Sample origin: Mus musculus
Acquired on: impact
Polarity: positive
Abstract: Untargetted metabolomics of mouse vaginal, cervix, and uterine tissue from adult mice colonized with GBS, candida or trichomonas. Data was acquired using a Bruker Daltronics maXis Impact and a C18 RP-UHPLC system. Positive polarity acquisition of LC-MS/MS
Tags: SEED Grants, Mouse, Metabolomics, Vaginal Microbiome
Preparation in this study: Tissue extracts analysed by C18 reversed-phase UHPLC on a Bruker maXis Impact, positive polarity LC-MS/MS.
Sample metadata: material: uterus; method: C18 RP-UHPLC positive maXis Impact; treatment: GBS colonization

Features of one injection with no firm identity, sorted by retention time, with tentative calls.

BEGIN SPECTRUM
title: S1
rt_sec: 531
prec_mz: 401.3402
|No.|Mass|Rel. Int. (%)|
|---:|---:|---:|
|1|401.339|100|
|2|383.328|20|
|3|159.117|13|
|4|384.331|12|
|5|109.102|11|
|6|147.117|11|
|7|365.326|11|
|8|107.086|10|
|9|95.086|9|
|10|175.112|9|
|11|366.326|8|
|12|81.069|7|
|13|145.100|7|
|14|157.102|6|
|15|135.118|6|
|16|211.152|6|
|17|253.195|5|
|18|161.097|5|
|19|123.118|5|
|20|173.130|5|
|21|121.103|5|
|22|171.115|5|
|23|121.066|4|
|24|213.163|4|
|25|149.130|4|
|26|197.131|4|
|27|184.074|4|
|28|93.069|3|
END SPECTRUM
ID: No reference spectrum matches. Formula: undetermined. Small ions: 157.102 C12H13+, 147.117 C11H15+, 135.118 C10H15+, 123.118 C9H15+, 121.103 C9H13+, 121.066 C8H9O+, 109.102 C8H13+, 95.086 C7H11+.

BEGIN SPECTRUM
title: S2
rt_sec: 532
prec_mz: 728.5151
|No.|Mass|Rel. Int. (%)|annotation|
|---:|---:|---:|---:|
|1|184.073|100||
|2|146.982|77|C2H5NaO4P+|
|3|728.516|39|precursor|
|4|669.443|30||
|5|545.450|29||
|6|668.491|26||
|7|523.469|25||
|8|542.488|22||
|9|666.480|19||
|10|544.502|18||
|11|670.443|16|C34H66NNaO8P+ loss of C4H10|
|12|725.556|13||
|13|546.456|11||
|14|86.097|10|C5H12N+|
|15|667.481|9||
|16|524.473|8||
|17|543.492|8||
|18|545.501|7||
|19|726.554|6||
|20|164.992|6|C2H7NaO5P+|
|21|361.274|5||
|22|362.275|5||
|23|185.077|4||
|24|585.518|3||
END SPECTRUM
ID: Tentative composition C38H76NNaO8P+. Likely class: Glycerophospholipids. Confidence 0.75.

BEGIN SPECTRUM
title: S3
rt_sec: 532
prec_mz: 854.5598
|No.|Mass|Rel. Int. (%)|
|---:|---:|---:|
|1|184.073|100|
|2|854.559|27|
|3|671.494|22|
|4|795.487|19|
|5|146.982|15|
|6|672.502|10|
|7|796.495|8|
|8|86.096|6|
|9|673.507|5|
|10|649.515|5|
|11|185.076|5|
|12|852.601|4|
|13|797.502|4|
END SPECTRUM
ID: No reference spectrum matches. Formula: undetermined. Neutral losses: C3H9N to 795.487. Small ions: 86.096 C5H12N+.

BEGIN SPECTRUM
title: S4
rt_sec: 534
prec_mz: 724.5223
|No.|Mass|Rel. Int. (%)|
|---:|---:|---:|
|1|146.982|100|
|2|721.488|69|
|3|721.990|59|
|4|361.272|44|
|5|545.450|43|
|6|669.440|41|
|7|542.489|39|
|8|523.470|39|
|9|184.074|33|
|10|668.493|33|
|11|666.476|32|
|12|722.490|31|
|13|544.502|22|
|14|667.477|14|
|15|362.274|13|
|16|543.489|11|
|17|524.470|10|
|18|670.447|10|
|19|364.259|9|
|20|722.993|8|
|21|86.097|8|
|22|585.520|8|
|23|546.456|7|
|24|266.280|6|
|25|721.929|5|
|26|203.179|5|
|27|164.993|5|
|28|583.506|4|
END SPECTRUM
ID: Tentative composition C41H75NO7P+. A better scan would help confirm this. Some main peaks are unassigned, so the spectrum may be mixed.

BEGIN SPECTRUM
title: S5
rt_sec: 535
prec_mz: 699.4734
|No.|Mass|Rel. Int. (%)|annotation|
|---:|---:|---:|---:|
|1|699.473|100|precursor|
|2|184.073|90|C5H15NO4P+|
|3|311.291|10||
|4|312.298|4||
|5|696.640|3||
|6|86.096|3||
END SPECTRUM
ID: Tentative composition C37H68N2O8P+.

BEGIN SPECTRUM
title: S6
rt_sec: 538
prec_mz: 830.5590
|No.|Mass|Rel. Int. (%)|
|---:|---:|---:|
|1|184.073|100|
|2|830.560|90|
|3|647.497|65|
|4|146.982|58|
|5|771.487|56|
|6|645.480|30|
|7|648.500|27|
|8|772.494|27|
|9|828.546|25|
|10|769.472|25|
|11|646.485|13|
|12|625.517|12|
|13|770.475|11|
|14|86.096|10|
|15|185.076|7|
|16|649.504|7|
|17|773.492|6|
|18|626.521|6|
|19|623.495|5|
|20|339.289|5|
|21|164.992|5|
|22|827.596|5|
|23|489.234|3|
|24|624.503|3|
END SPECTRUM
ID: Tentative composition C46H80NNaO8P+. The selected precursor is its M+2 isotope peak. Confidence 0.71.

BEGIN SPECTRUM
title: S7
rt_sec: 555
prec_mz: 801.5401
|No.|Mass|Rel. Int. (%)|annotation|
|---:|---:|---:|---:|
|1|621.479|100|C36H66N2O4P+|
|2|745.470|85||
|3|146.981|56|C3HNO6+•|
|4|184.072|39||
|5|622.484|33||
|6|746.473|26||
|7|599.498|20||
|8|86.096|10|C5H12N+|
|9|313.271|9||
|10|801.538|8|precursor|
|11|600.500|8||
|12|747.477|5||
|13|489.233|5||
|14|623.488|4||
|15|164.991|4||
END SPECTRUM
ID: Tentative composition C42H78N2O10P+. Likely class: Glycerophospholipids. Confidence 0.55.

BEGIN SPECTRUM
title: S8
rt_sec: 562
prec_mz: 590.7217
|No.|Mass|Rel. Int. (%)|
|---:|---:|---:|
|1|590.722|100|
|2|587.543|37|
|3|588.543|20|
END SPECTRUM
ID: Reads as inorganic or metal-containing ion. A better scan would help confirm this. Confidence 0.78.

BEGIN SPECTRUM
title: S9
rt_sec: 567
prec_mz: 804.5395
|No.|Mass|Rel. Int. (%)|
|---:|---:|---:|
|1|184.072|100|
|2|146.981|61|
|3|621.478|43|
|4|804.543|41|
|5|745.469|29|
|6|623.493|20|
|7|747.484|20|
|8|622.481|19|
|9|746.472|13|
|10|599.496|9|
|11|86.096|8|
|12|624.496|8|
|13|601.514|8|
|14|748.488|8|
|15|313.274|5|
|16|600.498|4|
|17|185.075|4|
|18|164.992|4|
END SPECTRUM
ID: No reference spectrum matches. Formula: undetermined. Neutral losses: C3H9N to 745.469. Small ions: 86.096 C5H12N+.

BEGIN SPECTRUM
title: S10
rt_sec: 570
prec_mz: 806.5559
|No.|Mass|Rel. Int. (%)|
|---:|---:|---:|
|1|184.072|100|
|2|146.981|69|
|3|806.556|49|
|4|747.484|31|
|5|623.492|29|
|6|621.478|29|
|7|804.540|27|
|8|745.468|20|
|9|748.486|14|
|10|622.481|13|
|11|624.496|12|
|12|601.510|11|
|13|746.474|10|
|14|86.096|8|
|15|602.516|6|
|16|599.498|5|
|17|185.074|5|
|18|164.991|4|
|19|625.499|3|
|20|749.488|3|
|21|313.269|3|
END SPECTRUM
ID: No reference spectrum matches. Formula: undetermined. Neutral losses: C3H9N to 747.484. Small ions: 86.096 C5H12N+.

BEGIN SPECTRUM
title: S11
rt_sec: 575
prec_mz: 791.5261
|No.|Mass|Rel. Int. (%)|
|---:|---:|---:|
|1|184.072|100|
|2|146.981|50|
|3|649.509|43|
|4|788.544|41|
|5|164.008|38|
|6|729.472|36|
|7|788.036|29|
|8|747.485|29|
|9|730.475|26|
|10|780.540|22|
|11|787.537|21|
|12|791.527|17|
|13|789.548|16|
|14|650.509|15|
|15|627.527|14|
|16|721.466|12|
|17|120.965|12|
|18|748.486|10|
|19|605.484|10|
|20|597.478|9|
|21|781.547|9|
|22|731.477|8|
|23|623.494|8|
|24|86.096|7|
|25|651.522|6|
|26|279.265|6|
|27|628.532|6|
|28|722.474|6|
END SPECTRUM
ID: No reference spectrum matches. Formula: undetermined. Neutral losses: C2H8NO4P to 650.509. Small ions: 86.096 C5H12N+.

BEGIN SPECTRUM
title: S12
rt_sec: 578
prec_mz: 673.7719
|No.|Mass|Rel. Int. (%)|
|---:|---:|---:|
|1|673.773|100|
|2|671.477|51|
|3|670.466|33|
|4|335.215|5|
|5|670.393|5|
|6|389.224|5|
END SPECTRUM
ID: Reads as inorganic or metal-containing ion. A better scan would help confirm this. Confidence 0.76.

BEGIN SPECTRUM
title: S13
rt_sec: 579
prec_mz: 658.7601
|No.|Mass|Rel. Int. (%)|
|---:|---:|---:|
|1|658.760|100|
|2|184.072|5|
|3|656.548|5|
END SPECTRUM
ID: Reads as inorganic or metal-containing ion. A better scan would help confirm this. Confidence 0.76.

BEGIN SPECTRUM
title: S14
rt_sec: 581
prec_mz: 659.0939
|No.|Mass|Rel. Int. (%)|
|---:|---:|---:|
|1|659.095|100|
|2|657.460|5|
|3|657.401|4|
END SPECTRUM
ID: Reads as inorganic or metal-containing ion. A better scan would help confirm this. Confidence 0.78.

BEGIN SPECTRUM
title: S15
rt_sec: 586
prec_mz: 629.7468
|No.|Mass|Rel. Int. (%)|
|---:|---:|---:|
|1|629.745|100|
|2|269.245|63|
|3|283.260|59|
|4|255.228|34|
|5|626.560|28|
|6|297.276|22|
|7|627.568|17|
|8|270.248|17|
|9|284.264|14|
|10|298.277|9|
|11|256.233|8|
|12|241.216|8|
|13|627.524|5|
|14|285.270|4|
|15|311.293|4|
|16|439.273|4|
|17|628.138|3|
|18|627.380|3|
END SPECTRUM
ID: Reads as inorganic or metal-containing ion. A better scan would help confirm this. Confidence 0.75.

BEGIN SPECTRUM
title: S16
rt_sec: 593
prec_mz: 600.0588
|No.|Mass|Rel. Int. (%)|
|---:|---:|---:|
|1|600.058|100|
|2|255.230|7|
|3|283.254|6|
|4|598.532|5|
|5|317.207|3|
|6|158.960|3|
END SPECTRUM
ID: Reads as inorganic or metal-containing ion. A better scan would help confirm this. Confidence 0.78.

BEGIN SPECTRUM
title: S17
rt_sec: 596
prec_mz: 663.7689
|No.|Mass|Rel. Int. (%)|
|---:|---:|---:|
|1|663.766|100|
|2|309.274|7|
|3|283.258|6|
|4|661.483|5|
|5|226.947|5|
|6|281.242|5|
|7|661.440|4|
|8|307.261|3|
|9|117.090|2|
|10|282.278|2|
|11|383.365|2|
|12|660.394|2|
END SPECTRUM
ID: Reads as inorganic or metal-containing ion. A better scan would help confirm this. Confidence 0.78.

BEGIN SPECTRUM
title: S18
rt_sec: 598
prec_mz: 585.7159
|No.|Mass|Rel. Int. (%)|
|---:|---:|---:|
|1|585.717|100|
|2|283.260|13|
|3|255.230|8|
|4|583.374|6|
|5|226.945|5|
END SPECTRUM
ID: Reads as inorganic or metal-containing ion. A better scan would help confirm this. Confidence 0.78.

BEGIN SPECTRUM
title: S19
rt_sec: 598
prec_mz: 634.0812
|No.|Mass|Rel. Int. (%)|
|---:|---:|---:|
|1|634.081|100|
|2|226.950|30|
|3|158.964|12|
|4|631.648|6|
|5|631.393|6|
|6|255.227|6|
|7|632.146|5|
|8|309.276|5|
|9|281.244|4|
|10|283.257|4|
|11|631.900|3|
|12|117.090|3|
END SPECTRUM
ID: Reads as inorganic or metal-containing ion. Confidence 0.80.
